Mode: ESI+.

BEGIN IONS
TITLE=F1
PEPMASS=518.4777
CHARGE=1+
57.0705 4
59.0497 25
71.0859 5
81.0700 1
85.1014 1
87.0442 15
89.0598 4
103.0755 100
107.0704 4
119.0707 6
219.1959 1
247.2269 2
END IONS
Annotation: Tentative formulas, best first: C30H64NO5+, score 0.80. If right, neutral C30H60O5, [M+NH4]+. If C30H64NO5+: assigned ions: 119.0707 C5H11O3+, 103.0755 C5H11O2+, 87.0442 C4H7O2+, 59.0497 C3H7O+. Observed at 452 s.

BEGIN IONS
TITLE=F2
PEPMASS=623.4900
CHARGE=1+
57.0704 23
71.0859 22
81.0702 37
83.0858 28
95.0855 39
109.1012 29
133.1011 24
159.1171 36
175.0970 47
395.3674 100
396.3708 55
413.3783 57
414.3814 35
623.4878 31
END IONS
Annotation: Main product ions: 413.3783 C29H49O+, 175.0970 C8H15O4+, 159.1171 C12H15+, 109.1012 C8H13+, 95.0855 C7H11+, 81.0702 C6H9+. Best ion formula, uncertain: C37H67O7+. Confidence 0.56. Observed at 381 s.
Structure candidates for C37H66O7 [M+H]+, most likely first: Bullatacin, CCCCCCCCCCC(O)C1CCC(C2CCC(C(O)CCCCCCCCCCC(O)CC3=CC(C)OC3=O)O2)O1: 25%; other: 75%

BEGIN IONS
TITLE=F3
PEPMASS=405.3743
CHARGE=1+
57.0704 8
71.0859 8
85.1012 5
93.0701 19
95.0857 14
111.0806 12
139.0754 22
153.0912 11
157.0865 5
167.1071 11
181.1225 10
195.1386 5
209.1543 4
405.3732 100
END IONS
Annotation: Tentative formulas, best first: C27H49O2+, score 0.55. If C27H49O2+: peaks explained: 139.0754 C8H11O2+, 93.0701 C7H9+. Observed at 414 s.

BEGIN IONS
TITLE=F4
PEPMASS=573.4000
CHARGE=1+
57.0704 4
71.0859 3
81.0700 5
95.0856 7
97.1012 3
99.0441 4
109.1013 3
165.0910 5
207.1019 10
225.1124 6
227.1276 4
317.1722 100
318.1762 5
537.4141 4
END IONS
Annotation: By mass alone: 95.0856 C7H11+, 81.0700 C6H9+. Observed at 373 s.

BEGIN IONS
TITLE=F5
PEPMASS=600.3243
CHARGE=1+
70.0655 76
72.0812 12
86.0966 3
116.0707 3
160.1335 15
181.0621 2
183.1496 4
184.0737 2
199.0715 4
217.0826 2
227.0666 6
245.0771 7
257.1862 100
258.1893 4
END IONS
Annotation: By mass alone: 72.0812 C4H10N+, 70.0655 C4H8N+. Possible markers: 70.0655 (proline immonium). Observed at 180 s.

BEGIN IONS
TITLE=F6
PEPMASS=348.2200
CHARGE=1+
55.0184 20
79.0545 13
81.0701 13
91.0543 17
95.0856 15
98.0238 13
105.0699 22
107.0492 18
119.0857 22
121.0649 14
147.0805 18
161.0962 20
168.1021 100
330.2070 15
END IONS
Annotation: Tentative formulas, best first: C17H34NO4S+, score 0.74. If right, neutral C17H33NO4S, [M+H]+. If C17H34NO4S+: peaks explained: 168.1021 C9H14NO2+, 161.0962 C11H13O+, 147.0805 C10H11O+, 119.0857 C9H11+, 105.0699 C8H9+, 55.0184 C3H3O+. Observed at 300 s.

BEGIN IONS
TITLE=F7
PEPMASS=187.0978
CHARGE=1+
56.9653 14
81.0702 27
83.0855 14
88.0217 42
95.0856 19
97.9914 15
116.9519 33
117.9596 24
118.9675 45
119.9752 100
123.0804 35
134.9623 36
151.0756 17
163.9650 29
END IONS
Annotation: Peaks explained: 151.0756 C9H11O2+, 95.0856 C7H11+, 83.0855 C6H11+, 81.0702 C6H9+. C9H15O4+; most likely C9H14O4 as [M+H]+. No structure assigned. Some main peaks are unassigned, so the spectrum may be mixed. Observed at 512 s.

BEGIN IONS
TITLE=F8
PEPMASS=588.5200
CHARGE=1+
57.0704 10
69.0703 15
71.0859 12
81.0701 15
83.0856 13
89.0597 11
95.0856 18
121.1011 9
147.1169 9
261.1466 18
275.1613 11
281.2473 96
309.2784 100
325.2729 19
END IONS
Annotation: Tentative formulas, best first: C34H70NO6+, score 0.49. By mass alone: 95.0856 C7H11+, 83.0856 C6H11+, 81.0701 C6H9+, 71.0859 C5H11+, 69.0703 C5H9+. Observed at 428 s.

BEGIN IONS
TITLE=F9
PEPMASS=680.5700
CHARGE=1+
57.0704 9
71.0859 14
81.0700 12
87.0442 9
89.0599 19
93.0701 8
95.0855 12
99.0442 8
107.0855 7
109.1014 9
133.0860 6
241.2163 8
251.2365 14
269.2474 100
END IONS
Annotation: By mass alone: 95.0855 C7H11+, 89.0599 C4H9O2+, 87.0442 C4H7O2+, 81.0700 C6H9+, 71.0859 C5H11+. Possible markers: 89.0599 (polyethylene glycol unit). Observed at 375 s.

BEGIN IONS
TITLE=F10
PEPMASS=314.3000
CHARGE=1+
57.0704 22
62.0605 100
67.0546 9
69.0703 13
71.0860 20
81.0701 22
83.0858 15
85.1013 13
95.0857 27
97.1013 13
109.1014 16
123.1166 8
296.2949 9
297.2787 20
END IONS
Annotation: By mass alone: 95.0857 C7H11+, 81.0701 C6H9+, 71.0860 C5H11+, 62.0605 C2H8NO+, 57.0704 C4H9+. Observed at 340 s.

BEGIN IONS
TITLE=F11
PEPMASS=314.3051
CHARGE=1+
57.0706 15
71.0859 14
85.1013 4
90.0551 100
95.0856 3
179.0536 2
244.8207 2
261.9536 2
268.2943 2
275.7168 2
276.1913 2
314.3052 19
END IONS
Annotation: Peaks explained: 90.0551 C3H8NO2+, 71.0859 C5H11+, 57.0706 C4H9+. C19H40NO2+; most likely C19H39NO2 as [M+H]+. No structure assigned. Confidence 0.71. Observed at 406 s.

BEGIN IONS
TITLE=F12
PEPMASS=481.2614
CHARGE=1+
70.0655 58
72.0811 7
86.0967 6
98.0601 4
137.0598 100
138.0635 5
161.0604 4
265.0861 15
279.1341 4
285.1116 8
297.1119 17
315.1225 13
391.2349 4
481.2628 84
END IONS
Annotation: By mass alone: 86.0967 C5H12N+, 72.0811 C4H10N+, 70.0655 C4H8N+. Possible markers: 70.0655 (proline immonium). Observed at 136 s.

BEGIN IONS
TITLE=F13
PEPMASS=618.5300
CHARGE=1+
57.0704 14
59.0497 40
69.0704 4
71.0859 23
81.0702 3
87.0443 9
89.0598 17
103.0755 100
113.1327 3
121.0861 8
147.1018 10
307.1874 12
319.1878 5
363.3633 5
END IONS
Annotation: Peaks explained: 103.0755 C5H11O2+, 71.0859 C5H11+, 59.0497 C3H7O+. Best ion formula, uncertain: C35H72NO7+. Confidence 0.77. Observed at 421 s.

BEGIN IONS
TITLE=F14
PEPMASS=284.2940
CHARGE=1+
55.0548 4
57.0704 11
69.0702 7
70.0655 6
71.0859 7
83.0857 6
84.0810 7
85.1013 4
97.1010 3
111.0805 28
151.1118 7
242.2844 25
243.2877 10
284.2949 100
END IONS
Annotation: Peaks explained: 242.2844 C16H36N+, 111.0805 C7H11O+, 71.0859 C5H11+, 57.0704 C4H9+. C18H38NO+; most likely C18H37NO as [M+H]+. No structure assigned. Confidence 0.82. Observed at 370 s.
Structure candidates for C18H37NO [M+H]+, most likely first: 2-aminooctadec-3-en-1-ol, CCCCCCCCCCCCCCC=CC(N)CO: 8%; 1-aminooctadec-1-en-2-ol, CCCCCCCCCCCCCCCCC(O)=CN: 5%; other: 87%

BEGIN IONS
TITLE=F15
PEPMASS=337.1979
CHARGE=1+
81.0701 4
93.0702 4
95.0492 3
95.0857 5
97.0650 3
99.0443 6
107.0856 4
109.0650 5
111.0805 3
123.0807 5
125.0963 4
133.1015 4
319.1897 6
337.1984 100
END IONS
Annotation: C17H30NaO5+; most likely C17H30O5 as [M+Na]+. No structure assigned. This ion alone may not settle the call. Confidence 0.76. Observed at 189 s.

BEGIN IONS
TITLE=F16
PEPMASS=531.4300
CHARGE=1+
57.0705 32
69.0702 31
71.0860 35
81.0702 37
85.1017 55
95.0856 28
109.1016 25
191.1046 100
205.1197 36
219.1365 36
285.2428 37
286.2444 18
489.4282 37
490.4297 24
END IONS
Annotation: By mass alone: 85.1017 C6H13+, 81.0702 C6H9+, 71.0860 C5H11+, 69.0702 C5H9+, 57.0705 C4H9+. Observed at 445 s.

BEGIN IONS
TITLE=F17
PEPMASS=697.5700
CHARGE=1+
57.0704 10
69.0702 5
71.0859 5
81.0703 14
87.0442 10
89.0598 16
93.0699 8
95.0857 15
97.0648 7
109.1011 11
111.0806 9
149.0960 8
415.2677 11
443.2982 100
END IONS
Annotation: Tentative formulas, best first: C40H77N2O7+, score 0.10. By mass alone: 109.1011 C8H13+, 95.0857 C7H11+, 89.0598 C4H9O2+, 87.0442 C4H7O2+, 81.0703 C6H9+. Possible markers: 89.0598 (polyethylene glycol unit). Observed at 431 s.

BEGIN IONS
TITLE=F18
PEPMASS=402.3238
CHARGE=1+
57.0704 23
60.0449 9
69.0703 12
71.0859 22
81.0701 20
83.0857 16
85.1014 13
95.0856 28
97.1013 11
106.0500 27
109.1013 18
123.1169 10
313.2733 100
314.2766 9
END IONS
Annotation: Fragments: 313.2733 C19H37O3+, 106.0500 C3H8NO3+, 95.0856 C7H11+, 81.0701 C6H9+, 71.0859 C5H11+, 57.0704 C4H9+. C22H44NO5+; most likely C22H43NO5 as [M+H]+. No structure assigned. Confidence 0.84. Observed at 322 s.
Structure candidates for C22H43NO5 [M+H]+, most likely first: CCCCCCCCCCCCCCCC(=O)OCC(O)COC(=O)C(C)N (in silico): 14%; other: 86%

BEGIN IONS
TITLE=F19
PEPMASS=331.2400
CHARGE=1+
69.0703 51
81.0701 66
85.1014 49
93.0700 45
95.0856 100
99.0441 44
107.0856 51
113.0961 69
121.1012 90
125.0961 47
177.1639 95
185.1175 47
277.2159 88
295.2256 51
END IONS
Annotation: Tentative formulas, best first: C18H36O3P+, score 0.19. By mass alone: 107.0856 C8H11+, 95.0856 C7H11+, 85.1014 C6H13+, 81.0701 C6H9+, 69.0703 C5H9+. Observed at 260 s.

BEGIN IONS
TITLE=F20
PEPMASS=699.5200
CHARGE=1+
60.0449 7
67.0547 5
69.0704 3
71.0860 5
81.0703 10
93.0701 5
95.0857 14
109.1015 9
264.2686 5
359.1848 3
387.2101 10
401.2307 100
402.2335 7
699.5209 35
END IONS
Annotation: By mass alone: 109.1015 C8H13+, 95.0857 C7H11+, 93.0701 C7H9+, 81.0703 C6H9+, 60.0449 C2H6NO+. Observed at 444 s.

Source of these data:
Source: Homo sapiens
Mass spectrometer: Q Exactive
Preparation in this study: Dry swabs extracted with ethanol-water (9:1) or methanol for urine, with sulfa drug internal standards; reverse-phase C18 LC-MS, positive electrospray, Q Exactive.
Method: C18 positive ESI, Q Exactive
Extract: ethanol-water (9:1)
Material: oral cavity
Clinical group: healthy
Data set: Amerindians UrbanizationGradient
Tags: feces, urine, skin, urban
